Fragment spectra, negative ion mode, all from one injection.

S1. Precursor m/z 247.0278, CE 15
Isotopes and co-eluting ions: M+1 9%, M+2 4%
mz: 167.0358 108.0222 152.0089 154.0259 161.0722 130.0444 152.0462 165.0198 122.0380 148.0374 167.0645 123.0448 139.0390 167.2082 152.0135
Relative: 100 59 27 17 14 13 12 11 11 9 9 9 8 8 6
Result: Best ion formula, uncertain: C9H11O6S-. This scan alone may not settle the call. Retention time: 2.3 min.
Fragment ions: 123.0448: C7H7O2-; 139.0390: C7H7O3-; 165.0198: C8H5O4- loss of CH6O2S; 167.0358: C8H7O4- loss of CH4O2S

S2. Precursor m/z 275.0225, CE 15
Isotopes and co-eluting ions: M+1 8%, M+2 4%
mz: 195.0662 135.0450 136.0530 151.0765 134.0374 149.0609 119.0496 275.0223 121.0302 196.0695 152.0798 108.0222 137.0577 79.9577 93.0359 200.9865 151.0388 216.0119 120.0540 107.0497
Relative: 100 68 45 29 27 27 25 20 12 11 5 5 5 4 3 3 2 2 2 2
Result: [M-H]- of C10H12O7S; probably Dihydro-ferulic acid sulfate, COc1cc(CCC(=O)O)ccc1OS(=O)(=O)O or a near isomer. Retention time: 2.4 min.
Fragment ions: 119.0496: C8H7O-; 121.0302: C7H5O2-; 135.0450: C8H7O2-; 149.0609: C9H9O2-; 151.0765: C9H11O2-; 195.0662: C10H11O4- loss of SO3; 275.0223: C10H11O7S- (precursor)
Possible structures for C10H12O7S [M-H]- (probability): Dihydro-ferulic acid sulfate, COc1cc(CCC(=O)O)ccc1OS(=O)(=O)O, p=24%; COc1ccc(CCC(=O)O)cc1OS(=O)(=O)O, p=9%; other, p=67%

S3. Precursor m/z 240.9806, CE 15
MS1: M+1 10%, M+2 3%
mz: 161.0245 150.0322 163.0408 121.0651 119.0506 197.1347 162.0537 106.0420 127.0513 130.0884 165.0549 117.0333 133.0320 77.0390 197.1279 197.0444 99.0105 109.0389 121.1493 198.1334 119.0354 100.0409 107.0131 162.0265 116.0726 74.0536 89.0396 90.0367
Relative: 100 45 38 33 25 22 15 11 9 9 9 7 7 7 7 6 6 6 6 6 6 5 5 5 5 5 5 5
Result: Best ion formula, uncertain: C7H6NaO6S-. Another ion of the same compound would help confirm this. Much of the strong signal is not assigned to this ion. Retention time: 2.4 min.

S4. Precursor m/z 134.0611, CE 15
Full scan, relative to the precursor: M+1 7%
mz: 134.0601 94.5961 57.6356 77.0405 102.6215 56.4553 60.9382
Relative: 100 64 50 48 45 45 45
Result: Best ion formula, uncertain: C8H8NO-. This scan alone may not settle the call. Much of the strong signal is not assigned to this ion. Retention time: 2.4 min.

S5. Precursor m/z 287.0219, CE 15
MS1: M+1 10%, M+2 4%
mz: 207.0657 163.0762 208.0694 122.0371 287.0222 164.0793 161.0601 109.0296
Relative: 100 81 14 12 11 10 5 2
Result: Likely formula C11H12O7S ([M-H]-, ion C11H11O7S-). Retention time: 2.5 min.
Fragment ions: 161.0601: C10H9O2-; 163.0762: C10H11O2-; 207.0657: C11H11O4- loss of SO3; 287.0222: C11H11O7S- (precursor)
Possible structures for C11H12O7S [M-H]- (probability): O=C1CCC(Cc2ccc(O)c(OS(=O)(=O)O)c2)O1, p=6%; O=C1CCC(Cc2ccc(OS(=O)(=O)O)c(O)c2)O1, p=5%; other, p=89%

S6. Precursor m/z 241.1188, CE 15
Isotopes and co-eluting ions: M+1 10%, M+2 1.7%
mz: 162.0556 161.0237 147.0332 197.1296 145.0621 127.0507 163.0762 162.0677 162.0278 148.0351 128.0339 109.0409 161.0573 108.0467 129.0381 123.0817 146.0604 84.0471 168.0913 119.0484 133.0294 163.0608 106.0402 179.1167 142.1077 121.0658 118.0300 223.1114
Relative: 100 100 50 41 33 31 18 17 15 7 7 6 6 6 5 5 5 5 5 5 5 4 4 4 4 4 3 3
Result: Likely formula C11H18N2O4 ([M-H]-, ion C11H17N2O4-). This scan alone may not settle the call. Retention time: 2.5 min.
Fragment ions: 108.0467: C6H6NO-; 109.0409: C5H5N2O-; 123.0817: C8H11O-; 127.0507: C5H7N2O2-; 133.0294: C8H5O2-; 145.0621: C5H9N2O3- loss of C6H8O; 146.0604: C9H8NO- loss of C2H9NO3; 161.0573: C5H9N2O4- loss of C6H8; 162.0556: C9H8NO2- loss of C2H9NO2; 163.0762: C10H11O2- loss of CH6N2O2; 197.1296: C10H17N2O2- loss of CO2
Possible structures for C11H18N2O4 [M-H]- (probability): CCC=CCC(=O)NC(CCC(N)=O)C(=O)O (in silico), p=11%; other, p=89%

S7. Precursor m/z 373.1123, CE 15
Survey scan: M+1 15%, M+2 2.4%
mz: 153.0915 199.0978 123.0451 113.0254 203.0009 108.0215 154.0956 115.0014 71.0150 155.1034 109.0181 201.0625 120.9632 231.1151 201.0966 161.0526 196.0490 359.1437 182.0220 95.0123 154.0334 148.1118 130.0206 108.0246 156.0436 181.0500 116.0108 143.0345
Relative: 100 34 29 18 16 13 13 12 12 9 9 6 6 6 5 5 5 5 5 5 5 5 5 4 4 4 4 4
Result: Best ion formula, uncertain: C16H21O10-. This scan alone may not settle the call. Retention time: 2.5 min.
Fragment ions: 71.0150: C3H3O2-; 113.0254: C5H5O3-; 123.0451: C7H7O2-; 143.0345: C6H7O4-; 153.0915: C9H13O2-; 181.0500: C9H9O4-; 199.0978: C10H15O4-; 201.0625: C5H13O8-

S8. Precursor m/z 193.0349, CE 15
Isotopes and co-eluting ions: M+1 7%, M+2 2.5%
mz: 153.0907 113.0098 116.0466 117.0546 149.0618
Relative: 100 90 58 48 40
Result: Best ion formula, uncertain: C6H9O7-. Retention time: 2.7 min.
Fragment ions: 113.0098: CH5O6- loss of C5H4O
Possible structures for C6H10O7 [M-H]- (probability): 2,3,4,5-tetrahydroxy-6-oxohexanoic acid, O=CC(O)C(O)C(O)C(O)C(=O)O, p=14%; other, p=86%

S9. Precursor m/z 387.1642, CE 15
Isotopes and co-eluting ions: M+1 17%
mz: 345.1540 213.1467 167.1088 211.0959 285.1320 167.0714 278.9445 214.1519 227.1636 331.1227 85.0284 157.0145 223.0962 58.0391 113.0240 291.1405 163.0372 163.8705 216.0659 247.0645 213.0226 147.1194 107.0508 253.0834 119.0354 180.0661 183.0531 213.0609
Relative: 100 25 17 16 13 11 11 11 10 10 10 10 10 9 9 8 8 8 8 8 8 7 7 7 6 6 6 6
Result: Likely formula C18H28O9 ([M-H]-, ion C18H27O9-). This scan alone may not settle the call. Retention time: 2.7 min.
Fragment ions: 85.0284: C4H5O2-; 107.0508: C7H7O-; 113.0240: C5H5O3-; 119.0354: C4H7O4-; 147.1194: C11H15-; 157.0145: C6H5O5-; 167.0714: C9H11O3-; 167.1088: C10H15O2-; 211.0959: C11H15O4-; 213.0609: C6H13O8-; 223.0962: C12H15O4-; 227.1636: C13H23O3-; 345.1540: C16H25O8- loss of C2H2O

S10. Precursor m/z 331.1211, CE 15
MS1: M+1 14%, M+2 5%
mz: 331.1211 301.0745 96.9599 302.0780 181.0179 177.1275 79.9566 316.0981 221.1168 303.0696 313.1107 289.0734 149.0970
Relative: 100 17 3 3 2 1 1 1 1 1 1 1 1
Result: Best ion formula, uncertain: C15H23O6S-. Retention time: 2.8 min.
Fragment ions: 96.9599: HO4S-; 177.1275: C12H17O-; 181.0179: C5H9O5S-; 221.1168: C13H17O3-; 301.0745: C13H17O6S- loss of C2H6; 331.1211: C15H23O6S- (precursor)

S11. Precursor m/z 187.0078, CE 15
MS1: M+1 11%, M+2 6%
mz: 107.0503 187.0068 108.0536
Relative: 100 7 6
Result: [M-H]- of C7H8O4S, probably p-Cresol sulfate, Cc1ccc(OS(=O)(=O)O)cc1. Retention time: 2.8 min.
Fragment ions: 107.0503: C7H7O- (piece *Oc1ccc(C)cc1); 187.0068: C7H7O4S- (precursor)
Possible structures for C7H8O4S [M-H]- (probability): p-Cresol sulfate, Cc1ccc(OS(=O)(=O)O)cc1, p=75%; other, p=25%

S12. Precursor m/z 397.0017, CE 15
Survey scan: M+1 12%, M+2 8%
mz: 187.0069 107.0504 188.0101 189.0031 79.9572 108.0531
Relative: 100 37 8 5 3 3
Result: Ranked ion formulas (unconfirmed): C11H13N2O10S2- (100% of fragment height). Retention time: 2.8 min.

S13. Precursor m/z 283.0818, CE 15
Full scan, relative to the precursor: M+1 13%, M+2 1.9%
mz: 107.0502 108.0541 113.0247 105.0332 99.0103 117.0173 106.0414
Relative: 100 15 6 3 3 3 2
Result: The ion is C13H15O7-. This scan alone may not settle the call. Retention time: 2.9 min.
Fragment ions: 107.0502: C7H7O-; 113.0247: C5H5O3-

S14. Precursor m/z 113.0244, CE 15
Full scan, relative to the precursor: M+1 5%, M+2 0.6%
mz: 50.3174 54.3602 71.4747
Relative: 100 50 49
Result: Best ion formula, uncertain: C5H5O3-. This scan alone may not settle the call. Much of the strong signal is not assigned to this ion. Retention time: 2.9 min.

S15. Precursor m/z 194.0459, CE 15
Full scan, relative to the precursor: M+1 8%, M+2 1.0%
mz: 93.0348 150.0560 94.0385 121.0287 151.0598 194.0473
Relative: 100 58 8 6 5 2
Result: [M-H]- of C9H9NO4; best candidate, uncertain: Salicyluric acid, O=C(O)CNC(=O)c1ccccc1O. Likely class: Carboxylic acids and derivatives. Retention time: 3.0 min.
Fragment ions: 93.0348: C6H5O-; 121.0287: C7H5O2- loss of C2H3NO2; 150.0560: C8H8NO2- loss of CO2; 194.0473: C9H8NO4- (precursor)
Possible structures for C9H9NO4 [M-H]- (probability): Salicyluric acid, O=C(O)CNC(=O)c1ccccc1O, p=54%; 4-Hydroxyhippuric acid, O=C(O)CNC(=O)c1ccc(O)cc1, p=5%; other, p=41%

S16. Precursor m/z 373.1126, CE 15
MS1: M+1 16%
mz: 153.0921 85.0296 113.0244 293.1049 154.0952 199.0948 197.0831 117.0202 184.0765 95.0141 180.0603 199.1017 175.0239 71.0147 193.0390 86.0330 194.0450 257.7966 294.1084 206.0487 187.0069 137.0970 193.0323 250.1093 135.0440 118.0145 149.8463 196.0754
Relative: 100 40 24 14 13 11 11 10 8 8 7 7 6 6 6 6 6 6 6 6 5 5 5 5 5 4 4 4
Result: Best ion formula, uncertain: C16H21O10-. Retention time: 3.0 min.
Fragment ions: 71.0147: C3H3O2-; 85.0296: C4H5O2-; 95.0141: C5H3O2-; 113.0244: C5H5O3-; 117.0202: C4H5O4-; 135.0440: C8H7O2-; 137.0970: C9H13O-; 153.0921: C9H13O2-; 175.0239: C6H7O6-; 197.0831: C10H13O4-; 293.1049: C15H17O6- loss of CH4O4

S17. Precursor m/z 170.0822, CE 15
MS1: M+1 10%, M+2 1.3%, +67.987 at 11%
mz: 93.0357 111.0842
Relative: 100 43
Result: Best ion formula, uncertain: C8H12NO3-. This scan alone may not settle the call. Retention time: 3.1 min.
Fragment ions: 93.0357: C6H5O- loss of C2H7NO2

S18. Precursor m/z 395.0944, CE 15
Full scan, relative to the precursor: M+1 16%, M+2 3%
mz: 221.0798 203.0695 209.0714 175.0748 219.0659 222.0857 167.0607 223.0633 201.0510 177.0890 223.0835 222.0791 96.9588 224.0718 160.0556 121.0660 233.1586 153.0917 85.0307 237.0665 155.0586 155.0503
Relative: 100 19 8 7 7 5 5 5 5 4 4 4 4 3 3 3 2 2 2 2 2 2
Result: Best ion formula, uncertain: C16H20NaO10-. Another ion of the same compound would help confirm this. Retention time: 3.1 min.
Fragment ions: 175.0748: C9H12NaO2-; 177.0890: C9H14NaO2-; 203.0695: C10H12NaO3-; 221.0798: C10H14NaO4-; 223.0633: C11H11O5-; 223.0835: C8H15O7-

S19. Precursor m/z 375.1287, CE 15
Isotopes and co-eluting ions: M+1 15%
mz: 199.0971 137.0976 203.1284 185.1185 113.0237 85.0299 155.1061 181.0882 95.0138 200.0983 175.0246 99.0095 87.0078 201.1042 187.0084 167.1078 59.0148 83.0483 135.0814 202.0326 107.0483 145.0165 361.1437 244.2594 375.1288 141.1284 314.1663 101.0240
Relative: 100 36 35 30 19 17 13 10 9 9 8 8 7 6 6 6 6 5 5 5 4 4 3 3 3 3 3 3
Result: Best ion formula, uncertain: C16H23O10-. Retention time: 3.1 min.
Fragment ions: 59.0148: C2H3O2-; 85.0299: C4H5O2-; 87.0078: C3H3O3-; 95.0138: C5H3O2-; 99.0095: C4H3O3-; 113.0237: C5H5O3-; 135.0814: C9H11O-; 137.0976: C9H13O-; 167.1078: C10H15O2-; 175.0246: C6H7O6-; 181.0882: C10H13O3-; 185.1185: C10H17O3-; 187.0084: C3H7O9-; 199.0971: C10H15O4-; 203.1284: C10H19O4-; 375.1288: C16H23O10- (precursor)

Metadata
Instrument: Waters SYNAPT G2-S
